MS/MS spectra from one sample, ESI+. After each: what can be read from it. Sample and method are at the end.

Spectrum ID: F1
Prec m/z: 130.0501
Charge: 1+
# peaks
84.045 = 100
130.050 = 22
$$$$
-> Ion formula C5H8NO3+; adduct and structure open. A better scan would help confirm this. Elutes at 191 s. Collision energy 30.
Ranked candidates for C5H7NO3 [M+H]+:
  0.32 Pyroglutamic acid, O=C1CCC(C(=O)O)N1
  0.68 something else
Fragment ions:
  84.045 = C4H6NO+ (CH2O2 lost)
  130.050 = C5H8NO3+ (precursor)

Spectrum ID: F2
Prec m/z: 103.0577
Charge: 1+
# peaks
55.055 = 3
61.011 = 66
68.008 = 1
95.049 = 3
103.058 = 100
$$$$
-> Ion formula probably C5H11S+. Elutes at 192 s. Collision energy 30.
Fragment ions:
  55.055 = C4H7+ (CH4S lost)
  61.011 = C2H5S+ (C3H6 lost)
  103.058 = C5H11S+ (precursor)

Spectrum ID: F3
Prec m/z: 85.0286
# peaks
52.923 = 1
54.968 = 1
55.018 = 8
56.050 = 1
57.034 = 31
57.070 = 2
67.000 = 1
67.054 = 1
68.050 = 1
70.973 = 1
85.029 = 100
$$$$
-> Ion formula C4H5O2+; adduct and structure open. A better scan would help confirm this. Elutes at 187 s. Collision energy 30.
Fragment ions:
  55.018 = C3H3O+ (CH2O lost)
  57.034 = C3H5O+ (CO lost)
  85.029 = C4H5O2+ (precursor)

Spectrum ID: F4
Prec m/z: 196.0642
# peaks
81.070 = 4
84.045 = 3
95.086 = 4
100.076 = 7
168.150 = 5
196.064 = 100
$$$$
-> [M+H]+ of C6H13NO4S, probably MES, O=S(=O)(O)CCN1CCOCC1. The spectrum may be mixed. Elutes at 190 s. Collision energy 30.
Ranked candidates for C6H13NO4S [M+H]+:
  0.73 MES, O=S(=O)(O)CCN1CCOCC1
  0.27 something else
Fragment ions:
  81.070 = C6H9+
  84.045 = C4H6NO+
  100.076 = C5H10NO+ methylene-morpholinium
  196.064 = C6H14NO4S+ (precursor)

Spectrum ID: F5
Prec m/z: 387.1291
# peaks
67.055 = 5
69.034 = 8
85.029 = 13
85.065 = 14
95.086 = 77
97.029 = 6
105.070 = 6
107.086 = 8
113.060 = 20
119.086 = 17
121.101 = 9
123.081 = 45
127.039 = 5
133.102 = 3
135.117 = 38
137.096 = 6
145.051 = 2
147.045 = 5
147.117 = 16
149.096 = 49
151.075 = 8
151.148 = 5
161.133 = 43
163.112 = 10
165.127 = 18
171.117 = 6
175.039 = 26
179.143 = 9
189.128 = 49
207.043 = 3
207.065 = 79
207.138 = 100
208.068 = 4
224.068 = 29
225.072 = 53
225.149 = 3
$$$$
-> [M+H]+ of C17H22O10; a weak lead is Sinapoylhexoside, COc1cc(C=CC(=O)OC2OC(CO)C(O)C(O)C2O)cc(OC)c1O or something close to it. The spectrum may be mixed. Elutes at 192 s. Collision energy 30.
Fragment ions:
  67.055 = C5H7+
  69.034 = C4H5O+
  85.029 = C4H5O2+
  85.065 = C5H9O+
  95.086 = C7H11+
  97.029 = C5H5O2+
  105.070 = C8H9+
  107.086 = C8H11+
  113.060 = C6H9O2+
  119.086 = C9H11+
  121.101 = C9H13+
  123.081 = C8H11O+
  127.039 = C6H7O3+
  135.117 = C10H15+
  137.096 = C9H13O+
  147.045 = C9H7O2+
  147.117 = C11H15+
  149.096 = C10H13O+
  151.075 = C9H11O2+
  151.148 = C11H19+
  161.133 = C12H17+
  163.112 = C11H15O+
  165.127 = C11H17O+
  171.117 = C13H15+
  175.039 = C10H7O3+
  179.143 = C12H19O+
  189.128 = C13H17O+
  207.065 = C11H11O4+
  207.138 = C13H19O2+
  224.068 = C11H12O5+•

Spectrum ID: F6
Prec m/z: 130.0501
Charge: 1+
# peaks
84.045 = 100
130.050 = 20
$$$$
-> Ion C5H8NO3+, likely [M+H]+ of C5H7NO3; structure open. Elutes at 187 s. Collision energy 30.
Ranked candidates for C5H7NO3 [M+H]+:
  0.15 Pyroglutamic acid, O=C1CCC(C(=O)O)N1
  0.85 something else
Fragment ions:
  84.045 = C4H6NO+ (CH2O2 lost)
  130.050 = C5H8NO3+ (precursor)

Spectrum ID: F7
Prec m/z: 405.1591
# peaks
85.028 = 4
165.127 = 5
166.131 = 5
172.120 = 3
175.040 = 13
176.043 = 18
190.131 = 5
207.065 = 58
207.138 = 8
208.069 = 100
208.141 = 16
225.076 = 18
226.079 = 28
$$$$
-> Ion formula C17H26NO10+; adduct and structure open. The selected precursor is its M+1 isotope peak. Elutes at 189 s. Collision energy 30.

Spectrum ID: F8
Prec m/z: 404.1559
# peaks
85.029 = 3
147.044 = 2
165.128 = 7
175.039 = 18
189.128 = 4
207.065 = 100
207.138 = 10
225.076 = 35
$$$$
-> [M+NH4]+ of C17H22O10; a weak lead is Sinapic acid O-glucoside, COc1cc(C=CC(=O)O)cc(OC)c1OC1OC(CO)C(O)C(O)C1O or something close to it. Likely class: Organooxygen compounds. Elutes at 191 s. Collision energy 30.
Ranked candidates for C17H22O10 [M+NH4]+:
  0.38 Sinapic acid O-glucoside, COc1cc(C=CC(=O)O)cc(OC)c1OC1OC(CO)C(O)C(O)C1O
  0.38 Sinapoylhexoside, COc1cc(C=CC(=O)OC2OC(CO)C(O)C(O)C2O)cc(OC)c1O
  0.24 something else
Fragment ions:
  165.128 = C11H17O+
  175.039 = C10H7O3+
  207.065 = C11H11O4+
  207.138 = C13H19O2+
  225.076 = C11H13O5+

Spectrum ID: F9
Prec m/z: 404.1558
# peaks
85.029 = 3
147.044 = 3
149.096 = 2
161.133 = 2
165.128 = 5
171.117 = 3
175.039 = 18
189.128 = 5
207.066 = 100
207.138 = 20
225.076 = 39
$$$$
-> [M+NH4]+ of C17H22O10; a weak lead is Sinapic acid O-glucoside, COc1cc(C=CC(=O)O)cc(OC)c1OC1OC(CO)C(O)C(O)C1O or something close to it. Likely class: Organooxygen compounds. Elutes at 187 s. Collision energy 30.
Ranked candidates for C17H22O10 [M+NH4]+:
  0.37 Sinapic acid O-glucoside, COc1cc(C=CC(=O)O)cc(OC)c1OC1OC(CO)C(O)C(O)C1O
  0.37 Sinapoylhexoside, COc1cc(C=CC(=O)OC2OC(CO)C(O)C(O)C2O)cc(OC)c1O
  0.26 something else
Fragment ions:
  165.128 = C11H17O+
  175.039 = C10H7O3+
  189.128 = C13H17O+
  207.066 = C11H11O4+
  207.138 = C13H19O2+
  225.076 = C11H13O5+

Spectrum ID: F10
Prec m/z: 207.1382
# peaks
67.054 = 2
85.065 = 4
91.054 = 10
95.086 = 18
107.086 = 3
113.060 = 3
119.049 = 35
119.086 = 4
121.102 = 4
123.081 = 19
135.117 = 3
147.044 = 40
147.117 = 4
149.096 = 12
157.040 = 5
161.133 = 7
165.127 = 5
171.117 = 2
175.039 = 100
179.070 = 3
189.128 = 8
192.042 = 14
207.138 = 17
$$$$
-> Ion formula C13H19O2+; adduct and structure open. Possibly formed in the source. The spectrum may be mixed. Elutes at 189 s. Collision energy 30.

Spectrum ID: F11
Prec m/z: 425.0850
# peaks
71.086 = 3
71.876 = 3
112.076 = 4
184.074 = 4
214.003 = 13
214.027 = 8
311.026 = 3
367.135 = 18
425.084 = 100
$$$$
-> Ion formula probably C20H18NaO9+. A better scan would help confirm this. Elutes at 188 s. Collision energy 30.

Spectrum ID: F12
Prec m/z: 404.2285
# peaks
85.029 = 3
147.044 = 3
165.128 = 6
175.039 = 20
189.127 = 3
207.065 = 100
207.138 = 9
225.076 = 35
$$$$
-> Ion C19H34NO8+, likely [M+NH4]+ of C19H30O8; structure open. The spectrum may be mixed. Elutes at 192 s. Collision energy 30.
Fragment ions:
  165.128 = C11H17O+
  175.039 = C10H7O3+
  207.065 = C11H11O4+
  207.138 = C13H19O2+

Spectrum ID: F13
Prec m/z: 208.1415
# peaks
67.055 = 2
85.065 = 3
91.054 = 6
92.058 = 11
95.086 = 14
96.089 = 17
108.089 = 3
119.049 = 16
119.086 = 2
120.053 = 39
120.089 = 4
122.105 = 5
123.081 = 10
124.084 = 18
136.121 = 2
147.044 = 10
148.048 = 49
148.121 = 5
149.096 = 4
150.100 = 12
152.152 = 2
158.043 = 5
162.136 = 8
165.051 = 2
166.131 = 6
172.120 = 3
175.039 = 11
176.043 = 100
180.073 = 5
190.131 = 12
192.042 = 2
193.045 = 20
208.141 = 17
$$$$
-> Ion formula C13H19O2+; adduct and structure open. The selected precursor is its M+1 isotope peak. Elutes at 189 s. Collision energy 30.

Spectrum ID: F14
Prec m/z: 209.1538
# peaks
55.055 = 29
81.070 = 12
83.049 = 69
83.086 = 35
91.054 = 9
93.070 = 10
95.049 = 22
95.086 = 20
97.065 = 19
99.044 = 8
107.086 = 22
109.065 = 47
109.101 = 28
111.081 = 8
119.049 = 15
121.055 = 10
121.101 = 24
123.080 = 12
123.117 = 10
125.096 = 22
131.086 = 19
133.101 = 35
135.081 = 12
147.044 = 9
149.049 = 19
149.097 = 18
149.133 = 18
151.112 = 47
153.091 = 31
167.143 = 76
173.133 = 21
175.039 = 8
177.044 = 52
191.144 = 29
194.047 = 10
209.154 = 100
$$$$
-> Ion C13H21O2+, likely [M+H]+ of C13H20O2; structure open. Elutes at 189 s. Collision energy 30.
Ranked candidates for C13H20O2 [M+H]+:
  0.08 3,5,5-trimethyl-4-(3-oxobutyl)cyclohex-2-en-1-one, CC(=O)CCC1C(C)=CC(=O)CC1(C)C
  0.03 CC(=O)C=CC12OC1(C)CCCC2(C)C
  0.89 something else
Fragment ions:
  55.055 = C4H7+
  81.070 = C6H9+
  83.049 = C5H7O+
  83.086 = C6H11+
  91.054 = C7H7+
  93.070 = C7H9+
  95.049 = C6H7O+
  95.086 = C7H11+
  97.065 = C6H9O+
  99.044 = C5H7O2+
  107.086 = C8H11+
  109.065 = C7H9O+
  109.101 = C8H13+
  111.081 = C7H11O+ (C6H10O lost)
  121.101 = C9H13+ (C4H8O2 lost)
  123.080 = C8H11O+ (C5H10O lost)
  123.117 = C9H15+ (C4H6O2 lost)
  125.096 = C8H13O+ (C5H8O lost)
  131.086 = C10H11+ (C3H10O2 lost)
  133.101 = C10H13+ (C3H8O2 lost)
  135.081 = C9H11O+ (C4H10O lost)
  149.097 = C10H13O+ (C3H8O lost)
  149.133 = C11H17+ (C2H4O2 lost)
  151.112 = C10H15O+ (C3H6O lost)
  153.091 = C9H13O2+ (C4H8 lost)
  167.143 = C11H19O+ (C2H2O lost)
  173.133 = C13H17+ (2 H2O lost)
  209.154 = C13H21O2+ (precursor)

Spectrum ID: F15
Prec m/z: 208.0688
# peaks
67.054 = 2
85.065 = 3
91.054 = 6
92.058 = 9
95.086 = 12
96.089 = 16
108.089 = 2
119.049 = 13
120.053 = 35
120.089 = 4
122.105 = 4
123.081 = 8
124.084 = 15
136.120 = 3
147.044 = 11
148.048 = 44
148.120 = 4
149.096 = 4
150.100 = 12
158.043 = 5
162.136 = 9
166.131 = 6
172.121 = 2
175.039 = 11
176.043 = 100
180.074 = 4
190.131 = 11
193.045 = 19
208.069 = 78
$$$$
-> Ion formula C11H11O4+; adduct and structure open. The selected precursor is its M+1 isotope peak. The spectrum may be mixed. Elutes at 190 s. Collision energy 30.

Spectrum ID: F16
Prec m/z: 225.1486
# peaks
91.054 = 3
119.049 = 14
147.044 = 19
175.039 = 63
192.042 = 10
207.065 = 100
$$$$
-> Ion formula C13H21O3+; adduct and structure open. A better scan would help confirm this. Much of the strong signal is not assigned to this ion. The spectrum may be mixed. Elutes at 189 s. Collision energy 30.

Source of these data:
Organism or sample type: Arabidopsis thaliana
Acquired on: Thermo Q Exactive HF hybrid Orbitrap
Material: plant tissue
Method: HILIC amide, positive mode
Dataset: Arabidopsis Nit1 knockout metabolomics
